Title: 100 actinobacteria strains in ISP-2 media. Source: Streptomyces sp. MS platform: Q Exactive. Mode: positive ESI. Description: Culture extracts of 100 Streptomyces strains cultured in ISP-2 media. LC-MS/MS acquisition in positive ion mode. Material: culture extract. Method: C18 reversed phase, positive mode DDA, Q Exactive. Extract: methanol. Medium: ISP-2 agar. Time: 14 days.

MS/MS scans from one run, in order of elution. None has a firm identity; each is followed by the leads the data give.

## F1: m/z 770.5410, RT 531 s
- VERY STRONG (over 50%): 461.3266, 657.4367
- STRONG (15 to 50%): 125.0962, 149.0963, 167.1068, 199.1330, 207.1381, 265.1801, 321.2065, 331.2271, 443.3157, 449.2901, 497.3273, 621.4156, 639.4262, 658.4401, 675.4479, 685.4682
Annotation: Likely formula C42H72O11 ([M+NH4]+, ion C42H76NO11+). Confidence 0.77.
Peaks:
- 125.0962 C8H13O+
- 149.0963 C10H13O+
- 167.1068 C10H15O2+
- 199.1330 C11H19O3+
- 207.1381 C13H19O2+
- 265.1801 C16H25O3+
- 321.2065 C19H29O4+
- 331.2271 C21H31O3+
- 449.2901 C26H41O6+
- 461.3266 C28H45O5+
- 639.4262 C39H59O7+
- 657.4367 C39H61O8+
- 675.4479 C39H63O9+ (loss of C3H13NO2)
- 685.4682 C41H65O8+ (loss of CH11NO3)

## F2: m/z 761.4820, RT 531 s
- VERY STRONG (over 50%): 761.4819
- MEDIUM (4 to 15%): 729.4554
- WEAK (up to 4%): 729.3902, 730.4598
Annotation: Best ion formula, uncertain: C41H70NaO11+. Confidence 0.90.
Peaks:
- 729.4554 C40H66NaO10+ (loss of CH4O)
- 761.4819 precursor

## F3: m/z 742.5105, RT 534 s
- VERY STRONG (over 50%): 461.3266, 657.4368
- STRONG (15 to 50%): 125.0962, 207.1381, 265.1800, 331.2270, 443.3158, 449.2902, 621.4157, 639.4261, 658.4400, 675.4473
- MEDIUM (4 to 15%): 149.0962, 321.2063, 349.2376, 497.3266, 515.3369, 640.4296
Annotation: Tentatively Nigericin, COC1CC(CC2CCC(C)C(C(C)C(=O)O)O2)OC2(OC(C)(C3CCC(C)(C4OC(C5OC(O)(CO)C(C)CC5C)CC4C)O3)CC2C)C1C (C40H68O11, [M+NH4]+). Confidence 0.54.
Peaks:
- 125.0962 C8H13O+
- 149.0962 C10H13O+
- 207.1381 C13H19O2+
- 265.1800 C16H25O3+
- 321.2063 C19H29O4+
- 331.2270 C21H31O3+
- 349.2376 C21H33O4+
- 449.2902 C26H41O6+
- 461.3266 C28H45O5+
- 639.4261 C39H59O7+
- 657.4368 C39H61O8+ (loss of CH11NO3)
- 675.4473 C39H63O9+ (loss of CH9NO2)
Structure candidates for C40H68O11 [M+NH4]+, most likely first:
- Nigericin, COC1CC(CC2CCC(C)C(C(C)C(=O)O)O2)OC2(OC(C)(C3CCC(C)(C4OC(C5OC(O)(CO)C(C)CC5C)CC4C)O3)CC2C)C1C 0.54
- Abierixin, COC1CC(CC(O)CCC(C)C=C(C)C(=O)O)OC2(OC(C)(C3CCC(C)(C4OC(C5OC(O)(CO)C(C)CC5C)CC4C)O3)CC2C)C1C 0.14
- none of these 0.32

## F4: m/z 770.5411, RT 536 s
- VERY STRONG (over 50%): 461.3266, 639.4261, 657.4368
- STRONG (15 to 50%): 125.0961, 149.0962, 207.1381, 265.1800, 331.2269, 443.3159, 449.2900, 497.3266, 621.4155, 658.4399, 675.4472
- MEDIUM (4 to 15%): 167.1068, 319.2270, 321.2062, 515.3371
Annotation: Likely formula C42H72O11 ([M+NH4]+, ion C42H76NO11+). Confidence 0.77.
Peaks:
- 125.0961 C8H13O+
- 149.0962 C10H13O+
- 167.1068 C10H15O2+
- 207.1381 C13H19O2+
- 265.1800 C16H25O3+
- 319.2270 C20H31O3+
- 321.2062 C19H29O4+
- 331.2269 C21H31O3+
- 449.2900 C26H41O6+
- 461.3266 C28H45O5+
- 639.4261 C39H59O7+
- 657.4368 C39H61O8+
- 675.4472 C39H63O9+ (loss of C3H13NO2)

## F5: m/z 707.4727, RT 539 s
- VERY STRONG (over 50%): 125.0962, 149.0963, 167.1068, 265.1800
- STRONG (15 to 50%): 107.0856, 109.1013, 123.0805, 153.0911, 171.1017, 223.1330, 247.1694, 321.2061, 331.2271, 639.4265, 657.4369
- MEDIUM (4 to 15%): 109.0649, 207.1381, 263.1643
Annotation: The ion is C40H67O10+. Confidence 1.00.
Peaks:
- 107.0856 C8H11+
- 109.0649 C7H9O+
- 109.1013 C8H13+
- 123.0805 C8H11O+
- 125.0962 C8H13O+
- 149.0963 C10H13O+
- 153.0911 C9H13O2+
- 167.1068 C10H15O2+
- 171.1017 C9H15O3+
- 207.1381 C13H19O2+
- 223.1330 C13H19O3+
- 247.1694 C16H23O2+
- 263.1643 C16H23O3+
- 265.1800 C16H25O3+
- 321.2061 C19H29O4+
- 331.2271 C21H31O3+
- 639.4265 C39H59O7+ (loss of CH8O3)
- 657.4369 C39H61O8+ (loss of CH6O2)
Structure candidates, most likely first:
- Nigericin, COC1CC(CC2CCC(C)C(C(C)C(=O)O)O2)OC2(OC(C)(C3CCC(C)(C4OC(C5OC(O)(CO)C(C)CC5C)CC4C)O3)CC2C)C1C as [M+H-H2O]+ 0.20
- COC1CC(CC2CCC(C)C(C(C)C(=O)O)O2)OC2(OC(C)(C3CCC(C)(C4OC(C5OC(C=O)C(C)CC5C)CC4C)O3)CC2C)C1C as [M+H]+ 0.12
- Abierixin, COC1CC(CC(O)CCC(C)C=C(C)C(=O)O)OC2(OC(C)(C3CCC(C)(C4OC(C5OC(O)(CO)C(C)CC5C)CC4C)O3)CC2C)C1C as [M+H-H2O]+ 0.06
- none of these 0.62

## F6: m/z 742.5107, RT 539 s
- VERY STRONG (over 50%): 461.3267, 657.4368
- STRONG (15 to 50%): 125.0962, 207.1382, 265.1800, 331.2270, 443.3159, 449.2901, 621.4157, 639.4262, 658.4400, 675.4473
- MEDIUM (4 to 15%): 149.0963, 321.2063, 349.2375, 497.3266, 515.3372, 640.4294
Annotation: Tentatively Nigericin, COC1CC(CC2CCC(C)C(C(C)C(=O)O)O2)OC2(OC(C)(C3CCC(C)(C4OC(C5OC(O)(CO)C(C)CC5C)CC4C)O3)CC2C)C1C (C40H68O11, [M+NH4]+). Confidence 0.54.
Peaks:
- 125.0962 C8H13O+
- 149.0963 C10H13O+
- 207.1382 C13H19O2+
- 265.1800 C16H25O3+
- 321.2063 C19H29O4+
- 331.2270 C21H31O3+
- 349.2375 C21H33O4+
- 449.2901 C26H41O6+
- 461.3267 C28H45O5+
- 639.4262 C39H59O7+
- 657.4368 C39H61O8+ (loss of CH11NO3)
- 675.4473 C39H63O9+ (loss of CH9NO2)
Structure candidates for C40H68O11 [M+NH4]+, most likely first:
- Nigericin, COC1CC(CC2CCC(C)C(C(C)C(=O)O)O2)OC2(OC(C)(C3CCC(C)(C4OC(C5OC(O)(CO)C(C)CC5C)CC4C)O3)CC2C)C1C 0.54
- Abierixin, COC1CC(CC(O)CCC(C)C=C(C)C(=O)O)OC2(OC(C)(C3CCC(C)(C4OC(C5OC(O)(CO)C(C)CC5C)CC4C)O3)CC2C)C1C 0.14
- none of these 0.32

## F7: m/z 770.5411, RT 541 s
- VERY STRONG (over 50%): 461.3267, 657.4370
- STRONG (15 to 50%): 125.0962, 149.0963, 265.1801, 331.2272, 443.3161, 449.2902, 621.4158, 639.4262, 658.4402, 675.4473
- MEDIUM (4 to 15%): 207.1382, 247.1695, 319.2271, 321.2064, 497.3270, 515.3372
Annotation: Likely formula C42H72O11 ([M+NH4]+, ion C42H76NO11+). Confidence 0.77.
Peaks:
- 125.0962 C8H13O+
- 149.0963 C10H13O+
- 207.1382 C13H19O2+
- 247.1695 C16H23O2+
- 265.1801 C16H25O3+
- 319.2271 C20H31O3+
- 321.2064 C19H29O4+
- 331.2272 C21H31O3+
- 449.2902 C26H41O6+
- 461.3267 C28H45O5+
- 639.4262 C39H59O7+
- 657.4370 C39H61O8+
- 675.4473 C39H63O9+ (loss of C3H13NO2)

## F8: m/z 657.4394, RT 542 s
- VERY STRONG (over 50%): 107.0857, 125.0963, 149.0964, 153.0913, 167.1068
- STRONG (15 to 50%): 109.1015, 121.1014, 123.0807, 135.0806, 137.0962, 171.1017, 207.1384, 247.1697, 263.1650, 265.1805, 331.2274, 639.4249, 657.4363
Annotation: [M+H]+ of C39H60O8; a weak lead is C=CC=CCCC1CC(C)(O)CC2OC3CC4OC5CC(C)C(CCC=C(C)C(C)=CC=O)OC5(C)CC(O)C4OC3(C)CCC2O1 or something close to it. Confidence 0.50.
Peaks:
- 107.0857 C8H11+
- 109.1015 C8H13+
- 121.1014 C9H13+
- 123.0807 C8H11O+
- 125.0963 C8H13O+
- 135.0806 C9H11O+
- 137.0962 C9H13O+
- 149.0964 C10H13O+
- 153.0913 C9H13O2+
- 167.1068 C10H15O2+
- 171.1017 C9H15O3+
- 207.1384 C13H19O2+
- 247.1697 C16H23O2+
- 263.1650 C16H23O3+
- 265.1805 C16H25O3+
- 331.2274 C21H31O3+
- 639.4249 C39H59O7+ (loss of H2O)
- 657.4363 precursor
Structure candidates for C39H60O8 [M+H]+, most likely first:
- C=CC=CCCC1OC2CCC3(C)OC4C(O)CC5(C)OC(CCC=C(C)C(C)=CC=O)C(C)CC5OC4CC3OC2CCC1(C)O 0.23
- C=CC=CCCC1CC(C)(O)CC2OC3CC4OC5CC(C)C(CCC=C(C)C(C)=CC=O)OC5(C)CC(O)C4OC3(C)CCC2O1 0.07
- none of these 0.70

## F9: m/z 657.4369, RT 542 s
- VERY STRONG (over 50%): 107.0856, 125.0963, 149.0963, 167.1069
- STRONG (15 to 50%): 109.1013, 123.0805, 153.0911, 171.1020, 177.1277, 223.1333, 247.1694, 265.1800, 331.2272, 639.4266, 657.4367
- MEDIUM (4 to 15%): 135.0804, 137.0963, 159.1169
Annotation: Likely formula C39H60O8 ([M+H]+, ion C39H61O8+). Confidence 0.76.
Peaks:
- 107.0856 C8H11+
- 109.1013 C8H13+
- 123.0805 C8H11O+
- 125.0963 C8H13O+
- 135.0804 C9H11O+
- 137.0963 C9H13O+
- 149.0963 C10H13O+
- 153.0911 C9H13O2+
- 159.1169 C12H15+
- 167.1069 C10H15O2+
- 171.1020 C9H15O3+
- 177.1277 C12H17O+
- 223.1333 C13H19O3+
- 247.1694 C16H23O2+
- 265.1800 C16H25O3+
- 331.2272 C21H31O3+
- 639.4266 C39H59O7+ (loss of H2O)
- 657.4367 precursor
Structure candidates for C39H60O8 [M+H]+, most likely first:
- C=CC=CCCC1OC2CCC3(C)OC4C(O)CC5(C)OC(CCC=C(C)C(C)=CC=O)C(C)CC5OC4CC3OC2CCC1(C)O 0.23
- C=CC=CCCC1CC(C)(O)CC2OC3CC4OC5CC(C)C(CCC=C(C)C(C)=CC=O)OC5(C)CC(O)C4OC3(C)CCC2O1 0.07
- none of these 0.70

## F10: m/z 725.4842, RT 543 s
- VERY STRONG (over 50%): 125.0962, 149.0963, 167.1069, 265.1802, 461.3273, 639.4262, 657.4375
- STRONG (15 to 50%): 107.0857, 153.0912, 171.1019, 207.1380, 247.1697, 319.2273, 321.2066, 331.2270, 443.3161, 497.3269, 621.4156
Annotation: [M+H]+ of C40H68O11; a weak lead is Nigericin, COC1CC(CC2CCC(C)C(C(C)C(=O)O)O2)OC2(OC(C)(C3CCC(C)(C4OC(C5OC(O)(CO)C(C)CC5C)CC4C)O3)CC2C)C1C or something close to it. Confidence 0.67.
Peaks:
- 107.0857 C8H11+
- 125.0962 C8H13O+
- 149.0963 C10H13O+
- 153.0912 C9H13O2+
- 167.1069 C10H15O2+
- 171.1019 C9H15O3+
- 207.1380 C13H19O2+
- 247.1697 C16H23O2+
- 265.1802 C16H25O3+
- 319.2273 C20H31O3+
- 321.2066 C19H29O4+
- 331.2270 C21H31O3+
- 443.3161 C28H43O4+
- 461.3273 C28H45O5+
- 621.4156 C39H57O6+
- 639.4262 C39H59O7+ (loss of CH10O4)
- 657.4375 C39H61O8+ (loss of CH8O3)
Structure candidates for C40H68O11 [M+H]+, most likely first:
- Nigericin, COC1CC(CC2CCC(C)C(C(C)C(=O)O)O2)OC2(OC(C)(C3CCC(C)(C4OC(C5OC(O)(CO)C(C)CC5C)CC4C)O3)CC2C)C1C 0.12
- Abierixin, COC1CC(CC(O)CCC(C)C=C(C)C(=O)O)OC2(OC(C)(C3CCC(C)(C4OC(C5OC(O)(CO)C(C)CC5C)CC4C)O3)CC2C)C1C 0.12
- CC1CC(C)C(O)(CO)OC1C1CC(C)C(C2(C)CCC(C3(C)CC(C)C4(OC(CC5CCC(C)C(C(C)C(=O)O)O5)CC(CO)C4C)O3)O2)O1 0.04
- none of these 0.72

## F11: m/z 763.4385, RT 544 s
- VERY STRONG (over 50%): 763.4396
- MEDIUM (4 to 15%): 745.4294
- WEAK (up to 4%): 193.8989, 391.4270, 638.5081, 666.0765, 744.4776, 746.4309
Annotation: The ion is C43H64NaO10+. This scan alone may not settle the call. Confidence 0.90.
Peaks:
- 745.4294 C43H62NaO9+ (loss of H2O)
- 763.4396 precursor

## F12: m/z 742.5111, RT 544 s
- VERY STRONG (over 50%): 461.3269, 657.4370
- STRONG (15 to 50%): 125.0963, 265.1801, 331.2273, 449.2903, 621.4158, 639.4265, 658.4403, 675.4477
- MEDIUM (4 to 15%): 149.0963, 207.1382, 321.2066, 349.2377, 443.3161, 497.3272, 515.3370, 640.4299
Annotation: Tentatively Nigericin, COC1CC(CC2CCC(C)C(C(C)C(=O)O)O2)OC2(OC(C)(C3CCC(C)(C4OC(C5OC(O)(CO)C(C)CC5C)CC4C)O3)CC2C)C1C (C40H68O11, [M+NH4]+). Confidence 0.54.
Peaks:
- 125.0963 C8H13O+
- 149.0963 C10H13O+
- 207.1382 C13H19O2+
- 265.1801 C16H25O3+
- 321.2066 C19H29O4+
- 331.2273 C21H31O3+
- 349.2377 C21H33O4+
- 449.2903 C26H41O6+
- 461.3269 C28H45O5+
- 639.4265 C39H59O7+
- 657.4370 C39H61O8+ (loss of CH11NO3)
- 675.4477 C39H63O9+ (loss of CH9NO2)
Structure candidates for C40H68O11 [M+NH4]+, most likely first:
- Nigericin, COC1CC(CC2CCC(C)C(C(C)C(=O)O)O2)OC2(OC(C)(C3CCC(C)(C4OC(C5OC(O)(CO)C(C)CC5C)CC4C)O3)CC2C)C1C 0.54
- Abierixin, COC1CC(CC(O)CCC(C)C=C(C)C(=O)O)OC2(OC(C)(C3CCC(C)(C4OC(C5OC(O)(CO)C(C)CC5C)CC4C)O3)CC2C)C1C 0.14
- none of these 0.32

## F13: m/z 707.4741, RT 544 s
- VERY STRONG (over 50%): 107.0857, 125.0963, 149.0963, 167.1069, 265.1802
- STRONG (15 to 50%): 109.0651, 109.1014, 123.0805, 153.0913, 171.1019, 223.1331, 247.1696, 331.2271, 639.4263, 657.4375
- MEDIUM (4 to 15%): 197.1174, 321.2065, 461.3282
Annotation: The ion is C40H67O10+. Confidence 1.00.
Peaks:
- 107.0857 C8H11+
- 109.0651 C7H9O+
- 109.1014 C8H13+
- 123.0805 C8H11O+
- 125.0963 C8H13O+
- 149.0963 C10H13O+
- 153.0913 C9H13O2+
- 167.1069 C10H15O2+
- 171.1019 C9H15O3+
- 197.1174 C11H17O3+
- 223.1331 C13H19O3+
- 247.1696 C16H23O2+
- 265.1802 C16H25O3+
- 321.2065 C19H29O4+
- 331.2271 C21H31O3+
- 461.3282 C28H45O5+
- 639.4263 C39H59O7+ (loss of CH8O3)
- 657.4375 C39H61O8+ (loss of CH6O2)
Structure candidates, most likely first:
- Nigericin, COC1CC(CC2CCC(C)C(C(C)C(=O)O)O2)OC2(OC(C)(C3CCC(C)(C4OC(C5OC(O)(CO)C(C)CC5C)CC4C)O3)CC2C)C1C as [M+H-H2O]+ 0.20
- COC1CC(CC2CCC(C)C(C(C)C(=O)O)O2)OC2(OC(C)(C3CCC(C)(C4OC(C5OC(C=O)C(C)CC5C)CC4C)O3)CC2C)C1C as [M+H]+ 0.12
- Abierixin, COC1CC(CC(O)CCC(C)C=C(C)C(=O)O)OC2(OC(C)(C3CCC(C)(C4OC(C5OC(O)(CO)C(C)CC5C)CC4C)O3)CC2C)C1C as [M+H-H2O]+ 0.06
- none of these 0.62

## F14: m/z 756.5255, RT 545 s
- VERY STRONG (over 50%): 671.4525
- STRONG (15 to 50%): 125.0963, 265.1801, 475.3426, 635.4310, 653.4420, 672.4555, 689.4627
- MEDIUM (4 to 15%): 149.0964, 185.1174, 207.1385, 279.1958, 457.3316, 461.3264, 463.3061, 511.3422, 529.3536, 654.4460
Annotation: [M+NH4]+ of C41H70O11; a weak lead is COC1CC(CCC2CCC(C)C(C(C)C(=O)O)O2)OC2(OC(C)(C3CCC(C)(C4OC(C5OC(O)(CO)C(C)CC5C)CC4C)O3)CC2C)C1C or something close to it. Confidence 0.52.
Peaks:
- 125.0963 C8H13O+
- 149.0964 C10H13O+
- 185.1174 C10H17O3+
- 207.1385 C13H19O2+
- 265.1801 C16H25O3+
- 279.1958 C17H27O3+
- 461.3264 C28H45O5+
- 463.3061 C27H43O6+
- 475.3426 C29H47O5+
- 653.4420 C40H61O7+
- 671.4525 C40H63O8+ (loss of CH11NO3)
- 689.4627 C40H65O9+ (loss of CH9NO2)

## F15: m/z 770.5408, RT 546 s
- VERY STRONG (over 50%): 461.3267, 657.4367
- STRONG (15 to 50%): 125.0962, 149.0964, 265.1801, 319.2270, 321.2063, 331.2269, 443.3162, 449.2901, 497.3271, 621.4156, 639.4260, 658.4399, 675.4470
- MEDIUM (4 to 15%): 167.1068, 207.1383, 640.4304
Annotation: Likely formula C42H72O11 ([M+NH4]+, ion C42H76NO11+). Confidence 0.77.
Peaks:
- 125.0962 C8H13O+
- 149.0964 C10H13O+
- 167.1068 C10H15O2+
- 207.1383 C13H19O2+
- 265.1801 C16H25O3+
- 319.2270 C20H31O3+
- 321.2063 C19H29O4+
- 331.2269 C21H31O3+
- 449.2901 C26H41O6+
- 461.3267 C28H45O5+
- 639.4260 C39H59O7+
- 657.4367 C39H61O8+
- 675.4470 C39H63O9+ (loss of C3H13NO2)

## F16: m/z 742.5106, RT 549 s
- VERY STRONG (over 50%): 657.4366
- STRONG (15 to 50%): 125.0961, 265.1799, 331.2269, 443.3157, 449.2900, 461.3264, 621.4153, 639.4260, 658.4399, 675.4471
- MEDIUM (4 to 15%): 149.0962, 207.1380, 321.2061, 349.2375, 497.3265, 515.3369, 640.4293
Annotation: Tentatively Nigericin, COC1CC(CC2CCC(C)C(C(C)C(=O)O)O2)OC2(OC(C)(C3CCC(C)(C4OC(C5OC(O)(CO)C(C)CC5C)CC4C)O3)CC2C)C1C (C40H68O11, [M+NH4]+). Confidence 0.54.
Peaks:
- 125.0961 C8H13O+
- 149.0962 C10H13O+
- 207.1380 C13H19O2+
- 265.1799 C16H25O3+
- 321.2061 C19H29O4+
- 331.2269 C21H31O3+
- 349.2375 C21H33O4+
- 449.2900 C26H41O6+
- 461.3264 C28H45O5+
- 639.4260 C39H59O7+
- 657.4366 C39H61O8+ (loss of CH11NO3)
- 675.4471 C39H63O9+ (loss of CH9NO2)
Structure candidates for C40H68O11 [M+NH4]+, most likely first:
- Nigericin, COC1CC(CC2CCC(C)C(C(C)C(=O)O)O2)OC2(OC(C)(C3CCC(C)(C4OC(C5OC(O)(CO)C(C)CC5C)CC4C)O3)CC2C)C1C 0.54
- Abierixin, COC1CC(CC(O)CCC(C)C=C(C)C(=O)O)OC2(OC(C)(C3CCC(C)(C4OC(C5OC(O)(CO)C(C)CC5C)CC4C)O3)CC2C)C1C 0.14
- none of these 0.32

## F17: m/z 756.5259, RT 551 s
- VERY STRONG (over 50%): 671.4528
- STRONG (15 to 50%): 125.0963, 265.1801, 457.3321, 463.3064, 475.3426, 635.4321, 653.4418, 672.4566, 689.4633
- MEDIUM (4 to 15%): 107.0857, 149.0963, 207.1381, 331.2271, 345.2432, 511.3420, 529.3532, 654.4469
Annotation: [M+NH4]+ of C41H70O11; a weak lead is COC1CC(CCC2CCC(C)C(C(C)C(=O)O)O2)OC2(OC(C)(C3CCC(C)(C4OC(C5OC(O)(CO)C(C)CC5C)CC4C)O3)CC2C)C1C or something close to it. Confidence 0.51.
Peaks:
- 107.0857 C8H11+
- 125.0963 C8H13O+
- 149.0963 C10H13O+
- 207.1381 C13H19O2+
- 265.1801 C16H25O3+
- 331.2271 C21H31O3+
- 345.2432 C22H33O3+
- 463.3064 C27H43O6+
- 475.3426 C29H47O5+
- 653.4418 C40H61O7+
- 671.4528 C40H63O8+ (loss of CH11NO3)
- 689.4633 C40H65O9+ (loss of CH9NO2)

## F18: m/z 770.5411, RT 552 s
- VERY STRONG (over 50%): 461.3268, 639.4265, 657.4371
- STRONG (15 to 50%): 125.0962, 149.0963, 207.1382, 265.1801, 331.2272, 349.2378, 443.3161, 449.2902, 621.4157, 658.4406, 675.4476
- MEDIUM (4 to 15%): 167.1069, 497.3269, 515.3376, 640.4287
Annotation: Likely formula C42H72O11 ([M+NH4]+, ion C42H76NO11+). Confidence 0.77.
Peaks:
- 125.0962 C8H13O+
- 149.0963 C10H13O+
- 167.1069 C10H15O2+
- 207.1382 C13H19O2+
- 265.1801 C16H25O3+
- 331.2272 C21H31O3+
- 349.2378 C21H33O4+
- 449.2902 C26H41O6+
- 461.3268 C28H45O5+
- 639.4265 C39H59O7+
- 657.4371 C39H61O8+
- 675.4476 C39H63O9+ (loss of C3H13NO2)

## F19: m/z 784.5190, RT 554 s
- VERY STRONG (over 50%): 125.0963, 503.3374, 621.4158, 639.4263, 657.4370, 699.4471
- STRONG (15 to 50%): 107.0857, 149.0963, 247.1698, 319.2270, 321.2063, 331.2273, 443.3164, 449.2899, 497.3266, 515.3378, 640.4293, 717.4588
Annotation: [M+NH4]+ of C42H70O12; a weak lead is COC1CC(CC2CCC(C)C(C(C)C(=O)O)O2)OC2(OC(C)(C3CCC(C)(C4OC(C5OC(O)(COC(C)=O)C(C)CC5C)CC4C)O3)CC2C)C1C or something close to it. Confidence 0.51.
Peaks:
- 107.0857 C8H11+
- 125.0963 C8H13O+
- 149.0963 C10H13O+
- 247.1698 C16H23O2+
- 319.2270 C20H31O3+
- 321.2063 C19H29O4+
- 331.2273 C21H31O3+
- 443.3164 C28H43O4+
- 449.2899 C26H41O6+
- 503.3374 C30H47O6+
- 621.4158 C39H57O6+
- 639.4263 C39H59O7+
- 657.4370 C39H61O8+
- 699.4471 C41H63O9+ (loss of CH11NO3)
- 717.4588 C41H65O10+ (loss of CH9NO2)
Structure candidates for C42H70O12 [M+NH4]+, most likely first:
- COC1CC(CC2CCC(C)C(C(C)C(=O)O)O2)OC2(OC(C)(C3CCC(C)(C4OC(C5OC(O)(COC(C)=O)C(C)CC5C)CC4C)O3)CC2C)C1C 0.13
- none of these 0.87

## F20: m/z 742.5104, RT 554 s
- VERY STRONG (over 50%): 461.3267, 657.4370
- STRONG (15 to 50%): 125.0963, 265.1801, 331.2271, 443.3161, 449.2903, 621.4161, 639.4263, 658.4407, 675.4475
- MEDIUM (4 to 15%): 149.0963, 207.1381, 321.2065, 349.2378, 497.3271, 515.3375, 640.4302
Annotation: Tentatively Nigericin, COC1CC(CC2CCC(C)C(C(C)C(=O)O)O2)OC2(OC(C)(C3CCC(C)(C4OC(C5OC(O)(CO)C(C)CC5C)CC4C)O3)CC2C)C1C (C40H68O11, [M+NH4]+). Confidence 0.54.
Peaks:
- 125.0963 C8H13O+
- 149.0963 C10H13O+
- 207.1381 C13H19O2+
- 265.1801 C16H25O3+
- 321.2065 C19H29O4+
- 331.2271 C21H31O3+
- 349.2378 C21H33O4+
- 449.2903 C26H41O6+
- 461.3267 C28H45O5+
- 639.4263 C39H59O7+
- 657.4370 C39H61O8+ (loss of CH11NO3)
- 675.4475 C39H63O9+ (loss of CH9NO2)
Structure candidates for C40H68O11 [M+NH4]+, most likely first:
- Nigericin, COC1CC(CC2CCC(C)C(C(C)C(=O)O)O2)OC2(OC(C)(C3CCC(C)(C4OC(C5OC(O)(CO)C(C)CC5C)CC4C)O3)CC2C)C1C 0.54
- Abierixin, COC1CC(CC(O)CCC(C)C=C(C)C(=O)O)OC2(OC(C)(C3CCC(C)(C4OC(C5OC(O)(CO)C(C)CC5C)CC4C)O3)CC2C)C1C 0.14
- none of these 0.32

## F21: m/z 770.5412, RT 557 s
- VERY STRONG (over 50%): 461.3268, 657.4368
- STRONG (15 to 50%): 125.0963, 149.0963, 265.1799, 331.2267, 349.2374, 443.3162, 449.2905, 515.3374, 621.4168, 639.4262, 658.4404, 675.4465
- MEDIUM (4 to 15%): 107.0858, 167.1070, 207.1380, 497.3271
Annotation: Likely formula C42H72O11 ([M+NH4]+, ion C42H76NO11+). Confidence 0.77.
Peaks:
- 107.0858 C8H11+
- 125.0963 C8H13O+
- 149.0963 C10H13O+
- 167.1070 C10H15O2+
- 207.1380 C13H19O2+
- 265.1799 C16H25O3+
- 331.2267 C21H31O3+
- 349.2374 C21H33O4+
- 449.2905 C26H41O6+
- 461.3268 C28H45O5+
- 639.4262 C39H59O7+
- 657.4368 C39H61O8+
- 675.4465 C39H63O9+ (loss of C3H13NO2)

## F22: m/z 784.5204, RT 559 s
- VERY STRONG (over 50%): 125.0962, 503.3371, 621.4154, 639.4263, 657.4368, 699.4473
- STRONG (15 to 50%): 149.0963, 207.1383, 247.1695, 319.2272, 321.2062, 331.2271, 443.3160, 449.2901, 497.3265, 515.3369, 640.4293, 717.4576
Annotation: [M+NH4]+ of C42H70O12; a weak lead is COC1CC(CC2CCC(C)C(C(C)C(=O)O)O2)OC2(OC(C)(C3CCC(C)(C4OC(C5OC(O)(COC(C)=O)C(C)CC5C)CC4C)O3)CC2C)C1C or something close to it. Confidence 0.51.
Peaks:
- 125.0962 C8H13O+
- 149.0963 C10H13O+
- 207.1383 C13H19O2+
- 247.1695 C16H23O2+
- 319.2272 C20H31O3+
- 321.2062 C19H29O4+
- 331.2271 C21H31O3+
- 443.3160 C28H43O4+
- 449.2901 C26H41O6+
- 503.3371 C30H47O6+
- 621.4154 C39H57O6+
- 639.4263 C39H59O7+
- 657.4368 C39H61O8+
- 699.4473 C41H63O9+ (loss of CH11NO3)
- 717.4576 C41H65O10+ (loss of CH9NO2)
Structure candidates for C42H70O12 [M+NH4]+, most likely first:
- COC1CC(CC2CCC(C)C(C(C)C(=O)O)O2)OC2(OC(C)(C3CCC(C)(C4OC(C5OC(O)(COC(C)=O)C(C)CC5C)CC4C)O3)CC2C)C1C 0.13
- none of these 0.87

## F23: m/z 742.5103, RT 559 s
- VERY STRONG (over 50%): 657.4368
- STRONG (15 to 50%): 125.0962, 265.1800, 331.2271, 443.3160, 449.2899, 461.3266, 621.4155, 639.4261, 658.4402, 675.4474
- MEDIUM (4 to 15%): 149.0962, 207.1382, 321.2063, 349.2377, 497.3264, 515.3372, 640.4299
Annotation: Tentatively Nigericin, COC1CC(CC2CCC(C)C(C(C)C(=O)O)O2)OC2(OC(C)(C3CCC(C)(C4OC(C5OC(O)(CO)C(C)CC5C)CC4C)O3)CC2C)C1C (C40H68O11, [M+NH4]+). Confidence 0.54.
Peaks:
- 125.0962 C8H13O+
- 149.0962 C10H13O+
- 207.1382 C13H19O2+
- 265.1800 C16H25O3+
- 321.2063 C19H29O4+
- 331.2271 C21H31O3+
- 349.2377 C21H33O4+
- 449.2899 C26H41O6+
- 461.3266 C28H45O5+
- 639.4261 C39H59O7+
- 657.4368 C39H61O8+ (loss of CH11NO3)
- 675.4474 C39H63O9+ (loss of CH9NO2)
Structure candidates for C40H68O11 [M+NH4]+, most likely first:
- Nigericin, COC1CC(CC2CCC(C)C(C(C)C(=O)O)O2)OC2(OC(C)(C3CCC(C)(C4OC(C5OC(O)(CO)C(C)CC5C)CC4C)O3)CC2C)C1C 0.54
- Abierixin, COC1CC(CC(O)CCC(C)C=C(C)C(=O)O)OC2(OC(C)(C3CCC(C)(C4OC(C5OC(O)(CO)C(C)CC5C)CC4C)O3)CC2C)C1C 0.14
- none of these 0.32

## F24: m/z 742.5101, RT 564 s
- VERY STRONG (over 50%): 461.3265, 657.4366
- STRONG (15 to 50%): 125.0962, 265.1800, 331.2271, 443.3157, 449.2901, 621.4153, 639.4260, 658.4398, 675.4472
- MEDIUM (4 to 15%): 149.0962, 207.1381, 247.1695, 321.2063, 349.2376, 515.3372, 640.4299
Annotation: Tentatively Nigericin, COC1CC(CC2CCC(C)C(C(C)C(=O)O)O2)OC2(OC(C)(C3CCC(C)(C4OC(C5OC(O)(CO)C(C)CC5C)CC4C)O3)CC2C)C1C (C40H68O11, [M+NH4]+). Confidence 0.54.
Peaks:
- 125.0962 C8H13O+
- 149.0962 C10H13O+
- 207.1381 C13H19O2+
- 247.1695 C16H23O2+
- 265.1800 C16H25O3+
- 321.2063 C19H29O4+
- 331.2271 C21H31O3+
- 349.2376 C21H33O4+
- 449.2901 C26H41O6+
- 461.3265 C28H45O5+
- 639.4260 C39H59O7+
- 657.4366 C39H61O8+ (loss of CH11NO3)
- 675.4472 C39H63O9+ (loss of CH9NO2)
Structure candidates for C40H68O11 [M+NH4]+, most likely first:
- Nigericin, COC1CC(CC2CCC(C)C(C(C)C(=O)O)O2)OC2(OC(C)(C3CCC(C)(C4OC(C5OC(O)(CO)C(C)CC5C)CC4C)O3)CC2C)C1C 0.54
- Abierixin, COC1CC(CC(O)CCC(C)C=C(C)C(=O)O)OC2(OC(C)(C3CCC(C)(C4OC(C5OC(O)(CO)C(C)CC5C)CC4C)O3)CC2C)C1C 0.14
- none of these 0.32

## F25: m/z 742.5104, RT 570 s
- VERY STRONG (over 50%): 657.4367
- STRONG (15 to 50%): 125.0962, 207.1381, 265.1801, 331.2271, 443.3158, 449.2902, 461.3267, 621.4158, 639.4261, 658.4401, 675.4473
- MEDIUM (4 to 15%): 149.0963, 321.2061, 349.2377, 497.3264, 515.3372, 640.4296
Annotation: Tentatively Nigericin, COC1CC(CC2CCC(C)C(C(C)C(=O)O)O2)OC2(OC(C)(C3CCC(C)(C4OC(C5OC(O)(CO)C(C)CC5C)CC4C)O3)CC2C)C1C (C40H68O11, [M+NH4]+). Confidence 0.54.
Peaks:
- 125.0962 C8H13O+
- 149.0963 C10H13O+
- 207.1381 C13H19O2+
- 265.1801 C16H25O3+
- 321.2061 C19H29O4+
- 331.2271 C21H31O3+
- 349.2377 C21H33O4+
- 449.2902 C26H41O6+
- 461.3267 C28H45O5+
- 639.4261 C39H59O7+
- 657.4367 C39H61O8+ (loss of CH11NO3)
- 675.4473 C39H63O9+ (loss of CH9NO2)
Structure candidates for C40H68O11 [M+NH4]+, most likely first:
- Nigericin, COC1CC(CC2CCC(C)C(C(C)C(=O)O)O2)OC2(OC(C)(C3CCC(C)(C4OC(C5OC(O)(CO)C(C)CC5C)CC4C)O3)CC2C)C1C 0.54
- Abierixin, COC1CC(CC(O)CCC(C)C=C(C)C(=O)O)OC2(OC(C)(C3CCC(C)(C4OC(C5OC(O)(CO)C(C)CC5C)CC4C)O3)CC2C)C1C 0.14
- none of these 0.32
